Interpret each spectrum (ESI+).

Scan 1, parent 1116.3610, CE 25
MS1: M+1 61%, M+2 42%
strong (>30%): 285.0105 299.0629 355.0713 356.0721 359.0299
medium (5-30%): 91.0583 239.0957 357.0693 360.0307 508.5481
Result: Likely siloxane background ion. Retention time: 13.3 min.

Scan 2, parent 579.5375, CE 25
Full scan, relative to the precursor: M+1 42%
strong (>30%): 579.5369 [precursor]
medium (5-30%): 81.0708 [C6H9+] 83.0864 [C6H11+] 85.1022 [C6H13+] 95.0865 [C7H11+] 97.1021 [C7H13+] 109.1020 [C8H13+] 123.1175 [C9H15+] 239.2379
weak (<5%): 267.2691
Result: C37H71O4+; most likely C37H72O5 as [M+H-H2O]+. No structure assigned. Likely class: Glycerolipids. Retention time: 13.5 min.

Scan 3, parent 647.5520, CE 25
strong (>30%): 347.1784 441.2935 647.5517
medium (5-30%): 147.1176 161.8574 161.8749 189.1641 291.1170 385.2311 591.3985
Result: Ion formula probably C39H74NaO5+. The selected precursor is its M+2 isotope peak. The spectrum may be mixed. Retention time: 13.5 min.

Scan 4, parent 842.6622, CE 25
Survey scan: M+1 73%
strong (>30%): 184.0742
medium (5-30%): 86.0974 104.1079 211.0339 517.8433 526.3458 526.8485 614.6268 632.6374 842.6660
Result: Fragments with one fitting formula: 104.1079 C5H14NO+, 86.0974 C5H12N+. Often a marker: 104.1079 (choline); isomers are possible. No formula scored well. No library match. Retention time: 13.5 min.

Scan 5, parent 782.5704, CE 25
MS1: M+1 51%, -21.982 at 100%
strong (>30%): 184.0742
medium (5-30%): 86.0974 [C5H12N+] 599.5051 [C37H68NaO4+] 782.5678 [precursor]
weak (<5%): 125.0005 146.9822 [C2H5NaO4P+] 723.4881
Result: Ion formula probably C42H82NNaO8P+. Likely class: Glycerophospholipids. Retention time: 13.6 min.

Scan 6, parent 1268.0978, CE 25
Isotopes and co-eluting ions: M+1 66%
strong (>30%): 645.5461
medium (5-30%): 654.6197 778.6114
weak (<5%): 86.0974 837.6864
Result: Ion formula probably C78H148NaO10+. Much of the strong signal is not assigned to this ion. Retention time: 13.6 min.

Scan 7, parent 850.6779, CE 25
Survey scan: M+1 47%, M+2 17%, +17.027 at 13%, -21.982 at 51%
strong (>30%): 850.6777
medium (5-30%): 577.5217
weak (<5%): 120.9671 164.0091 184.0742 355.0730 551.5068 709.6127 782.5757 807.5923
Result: Probably HexCer 42:1;O3, C48H93NO9, as [M+Na]+. This ion alone may not settle the call. Retention time: 13.7 min.

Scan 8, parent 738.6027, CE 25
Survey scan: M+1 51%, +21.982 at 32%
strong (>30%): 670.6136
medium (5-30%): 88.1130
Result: Fragments with one fitting formula: 88.1130 C5H14N+. Tentative formulas, best first: C42H80N3O7+ 0.09. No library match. Retention time: 13.8 min.

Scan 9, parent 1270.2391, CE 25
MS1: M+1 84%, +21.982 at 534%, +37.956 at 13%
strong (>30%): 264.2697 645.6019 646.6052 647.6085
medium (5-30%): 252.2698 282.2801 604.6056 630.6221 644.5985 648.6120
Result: Ion formula probably C80H162N2NaO6+. This ion alone may not settle the call. Much of the strong signal is not assigned to this ion. Retention time: 13.9 min.

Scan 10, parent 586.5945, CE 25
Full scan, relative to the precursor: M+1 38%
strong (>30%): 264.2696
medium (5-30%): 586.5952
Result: Ion formula probably C40H76NO+. Retention time: 13.9 min.

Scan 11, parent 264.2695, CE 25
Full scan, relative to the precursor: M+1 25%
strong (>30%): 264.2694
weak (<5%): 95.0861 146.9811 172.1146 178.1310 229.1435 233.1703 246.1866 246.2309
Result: Ion formula C18H34N+; adduct and structure open. A better scan would help confirm this. Retention time: 13.9 min.

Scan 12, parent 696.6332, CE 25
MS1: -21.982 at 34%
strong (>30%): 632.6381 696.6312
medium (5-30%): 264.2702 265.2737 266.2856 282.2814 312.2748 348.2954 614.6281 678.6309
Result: Ion formula probably C46H82NO3+. Retention time: 13.9 min.

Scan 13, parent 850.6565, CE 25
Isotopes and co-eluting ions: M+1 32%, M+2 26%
strong (>30%): 850.6572 [precursor]
medium (5-30%): 577.5261 [C37H69O4+]
weak (<5%): 196.0649 299.0651 355.0743 416.3392 [C23H46NO5+] 551.5065 [C35H67O4+] 575.5103 [C37H67O4+] 723.5008 782.5676
Result: Probably HexCer 42:1;O2, C48H93NO8, as [M+K]+. This ion alone may not settle the call. Retention time: 14.0 min.

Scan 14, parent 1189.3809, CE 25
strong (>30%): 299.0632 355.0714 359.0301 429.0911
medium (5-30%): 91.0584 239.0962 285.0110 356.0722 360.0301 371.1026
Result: Likely siloxane background ion. Retention time: 14.0 min.

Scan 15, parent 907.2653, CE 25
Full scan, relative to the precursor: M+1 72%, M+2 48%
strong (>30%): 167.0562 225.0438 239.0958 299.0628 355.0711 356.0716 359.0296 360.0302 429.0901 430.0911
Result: Likely siloxane background ion. Retention time: 14.1 min.

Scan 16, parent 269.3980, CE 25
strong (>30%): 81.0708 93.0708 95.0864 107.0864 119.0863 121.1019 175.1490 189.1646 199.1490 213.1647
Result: No formula scored well. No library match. The spectrum may be mixed. Retention time: 14.1 min.

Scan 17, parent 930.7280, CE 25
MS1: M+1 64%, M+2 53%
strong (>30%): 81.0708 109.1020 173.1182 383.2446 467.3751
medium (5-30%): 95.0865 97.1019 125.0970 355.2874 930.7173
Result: Fragments with one fitting formula: 125.0970 C8H13O+, 109.1020 C8H13+, 97.1019 C7H13+, 95.0865 C7H11+, 81.0708 C6H9+. No formula scored well. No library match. Retention time: 14.1 min.

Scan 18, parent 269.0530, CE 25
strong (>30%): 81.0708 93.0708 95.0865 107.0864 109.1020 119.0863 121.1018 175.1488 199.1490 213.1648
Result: No formula scored well. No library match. The spectrum may be mixed. Retention time: 14.1 min.

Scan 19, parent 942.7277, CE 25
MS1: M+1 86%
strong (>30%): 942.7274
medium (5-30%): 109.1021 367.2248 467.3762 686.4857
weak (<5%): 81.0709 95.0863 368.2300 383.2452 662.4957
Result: Fragments with one fitting formula: 109.1021 C8H13+, 95.0863 C7H11+, 81.0709 C6H9+. No formula scored well. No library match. Retention time: 14.1 min.

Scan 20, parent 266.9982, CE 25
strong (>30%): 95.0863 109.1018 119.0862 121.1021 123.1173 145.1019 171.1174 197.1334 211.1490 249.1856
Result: No formula scored well. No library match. The spectrum may be mixed. Retention time: 14.1 min.

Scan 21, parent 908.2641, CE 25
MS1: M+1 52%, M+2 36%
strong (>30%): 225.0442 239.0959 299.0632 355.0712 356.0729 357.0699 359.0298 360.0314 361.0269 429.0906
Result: Likely siloxane background ion. Retention time: 14.2 min.

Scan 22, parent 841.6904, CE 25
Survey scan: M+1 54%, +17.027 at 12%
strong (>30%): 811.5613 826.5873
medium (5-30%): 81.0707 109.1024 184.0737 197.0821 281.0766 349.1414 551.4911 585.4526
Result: Fragments with one fitting formula: 109.1024 C8H13+, 81.0707 C6H9+. No formula scored well. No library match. Retention time: 14.3 min.

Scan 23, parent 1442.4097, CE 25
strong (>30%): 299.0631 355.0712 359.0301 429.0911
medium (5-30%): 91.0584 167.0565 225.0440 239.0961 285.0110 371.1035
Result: Likely siloxane background ion. Retention time: 14.3 min.

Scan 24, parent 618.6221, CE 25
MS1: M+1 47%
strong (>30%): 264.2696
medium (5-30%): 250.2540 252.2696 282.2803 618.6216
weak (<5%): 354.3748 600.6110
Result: Ion formula C41H80NO2+; adduct and structure open. Retention time: 14.4 min.

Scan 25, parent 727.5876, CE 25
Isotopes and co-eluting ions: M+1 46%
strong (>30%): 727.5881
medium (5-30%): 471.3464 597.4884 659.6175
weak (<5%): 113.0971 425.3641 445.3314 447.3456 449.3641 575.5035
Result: Ion formula probably C44H80NaO6+. This ion alone may not settle the call. Retention time: 14.4 min.

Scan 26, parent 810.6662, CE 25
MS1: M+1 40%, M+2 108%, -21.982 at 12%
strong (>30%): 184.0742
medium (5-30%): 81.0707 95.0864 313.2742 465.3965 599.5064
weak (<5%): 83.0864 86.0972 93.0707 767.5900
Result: Fragments with one fitting formula: 95.0864 C7H11+, 81.0707 C6H9+. No formula scored well. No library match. Retention time: 14.5 min.

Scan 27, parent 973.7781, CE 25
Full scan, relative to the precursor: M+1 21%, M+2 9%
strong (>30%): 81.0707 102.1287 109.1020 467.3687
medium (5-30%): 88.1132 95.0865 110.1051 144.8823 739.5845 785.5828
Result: Fragments with one fitting formula: 109.1020 C8H13+, 102.1287 C6H16N+, 95.0865 C7H11+, 88.1132 C5H14N+, 81.0707 C6H9+. No formula scored well. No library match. Retention time: 14.5 min.

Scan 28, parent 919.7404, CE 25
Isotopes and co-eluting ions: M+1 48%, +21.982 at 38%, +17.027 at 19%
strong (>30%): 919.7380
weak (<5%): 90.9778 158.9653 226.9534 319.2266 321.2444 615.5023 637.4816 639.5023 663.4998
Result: No formula scored well. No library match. Retention time: 14.6 min.

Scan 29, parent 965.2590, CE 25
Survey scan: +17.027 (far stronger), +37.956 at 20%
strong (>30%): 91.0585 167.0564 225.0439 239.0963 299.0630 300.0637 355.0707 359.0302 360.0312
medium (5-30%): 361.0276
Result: Likely siloxane background ion. Retention time: 14.6 min.

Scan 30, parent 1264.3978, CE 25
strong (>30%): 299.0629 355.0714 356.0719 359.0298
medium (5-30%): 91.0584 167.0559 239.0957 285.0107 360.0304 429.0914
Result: Likely siloxane background ion. Retention time: 14.6 min.

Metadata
Mass spectrometer: Thermo Q Exactive Plus Orbitrap
Study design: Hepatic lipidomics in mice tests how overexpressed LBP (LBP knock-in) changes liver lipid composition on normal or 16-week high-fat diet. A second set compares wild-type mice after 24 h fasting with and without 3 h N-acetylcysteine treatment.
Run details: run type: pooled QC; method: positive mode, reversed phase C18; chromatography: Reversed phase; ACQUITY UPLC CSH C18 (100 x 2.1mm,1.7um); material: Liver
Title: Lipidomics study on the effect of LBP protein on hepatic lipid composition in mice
